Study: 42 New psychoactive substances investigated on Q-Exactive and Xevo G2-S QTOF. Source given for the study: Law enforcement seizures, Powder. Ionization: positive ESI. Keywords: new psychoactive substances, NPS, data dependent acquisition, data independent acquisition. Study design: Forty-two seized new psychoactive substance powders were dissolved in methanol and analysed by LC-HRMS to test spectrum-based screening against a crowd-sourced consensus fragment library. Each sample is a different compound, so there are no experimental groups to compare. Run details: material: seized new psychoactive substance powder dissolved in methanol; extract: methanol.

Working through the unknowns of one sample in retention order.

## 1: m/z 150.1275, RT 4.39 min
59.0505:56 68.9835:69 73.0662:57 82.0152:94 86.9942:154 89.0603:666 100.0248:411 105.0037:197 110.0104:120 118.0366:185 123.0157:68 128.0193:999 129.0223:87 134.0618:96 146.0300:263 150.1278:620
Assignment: No annotation.

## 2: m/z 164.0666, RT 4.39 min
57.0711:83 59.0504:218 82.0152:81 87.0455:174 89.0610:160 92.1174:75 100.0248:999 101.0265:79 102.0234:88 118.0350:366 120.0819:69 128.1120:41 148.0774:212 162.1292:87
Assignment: Reads as magnesium adduct ion (MgC6H10N3O+). A better scan would help confirm this.

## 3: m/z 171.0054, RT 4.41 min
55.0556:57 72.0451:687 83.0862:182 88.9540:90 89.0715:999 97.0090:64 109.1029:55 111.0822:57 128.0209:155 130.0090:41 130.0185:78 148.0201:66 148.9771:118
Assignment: Not annotated.

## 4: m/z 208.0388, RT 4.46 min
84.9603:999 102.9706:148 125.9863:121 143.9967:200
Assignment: Reads as calcium adduct ion (CaC7H10N3O2+).

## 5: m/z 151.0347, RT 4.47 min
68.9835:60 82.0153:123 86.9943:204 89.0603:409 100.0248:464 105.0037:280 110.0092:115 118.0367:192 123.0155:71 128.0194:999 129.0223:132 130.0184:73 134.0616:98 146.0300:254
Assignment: Reads as magnesium adduct ion (MgC5H7N2O2+).

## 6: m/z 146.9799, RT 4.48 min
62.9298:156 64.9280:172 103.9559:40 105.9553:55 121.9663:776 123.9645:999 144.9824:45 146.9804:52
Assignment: Reads as inorganic or metal-containing ion.

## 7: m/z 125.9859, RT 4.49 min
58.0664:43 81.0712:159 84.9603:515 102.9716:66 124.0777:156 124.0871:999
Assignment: No annotation.

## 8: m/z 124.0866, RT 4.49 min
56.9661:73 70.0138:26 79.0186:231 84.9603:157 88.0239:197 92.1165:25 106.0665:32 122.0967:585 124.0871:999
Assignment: Unknown.

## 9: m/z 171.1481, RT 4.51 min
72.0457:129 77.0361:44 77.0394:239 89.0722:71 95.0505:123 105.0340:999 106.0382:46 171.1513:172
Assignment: The ion is C9H19N2O+. A better scan would help confirm this.

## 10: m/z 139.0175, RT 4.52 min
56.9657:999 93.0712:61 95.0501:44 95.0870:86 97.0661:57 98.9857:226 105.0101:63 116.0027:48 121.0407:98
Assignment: Reads as calcium adduct ion (CaC4H7N2O+). A better scan would help confirm this.

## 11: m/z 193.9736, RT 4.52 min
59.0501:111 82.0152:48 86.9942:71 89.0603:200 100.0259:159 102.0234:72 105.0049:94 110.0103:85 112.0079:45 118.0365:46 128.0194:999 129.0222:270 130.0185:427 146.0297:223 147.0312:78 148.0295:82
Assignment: No confident match or formula.

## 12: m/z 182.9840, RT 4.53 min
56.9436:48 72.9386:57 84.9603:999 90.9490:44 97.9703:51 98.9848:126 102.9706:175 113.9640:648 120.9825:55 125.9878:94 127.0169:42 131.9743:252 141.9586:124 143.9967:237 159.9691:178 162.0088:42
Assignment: Reads as inorganic or metal-containing ion.

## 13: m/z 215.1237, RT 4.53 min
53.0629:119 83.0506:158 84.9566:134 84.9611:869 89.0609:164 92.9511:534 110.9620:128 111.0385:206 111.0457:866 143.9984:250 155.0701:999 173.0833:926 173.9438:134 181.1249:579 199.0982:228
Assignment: Low-mass fragments fit 83.0506 C5H7O+.

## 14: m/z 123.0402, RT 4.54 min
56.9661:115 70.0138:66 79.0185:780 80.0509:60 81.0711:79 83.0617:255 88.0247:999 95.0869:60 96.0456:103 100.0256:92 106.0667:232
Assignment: No annotation.

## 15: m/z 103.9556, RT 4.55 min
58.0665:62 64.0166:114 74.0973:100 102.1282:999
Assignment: No confident match or formula.
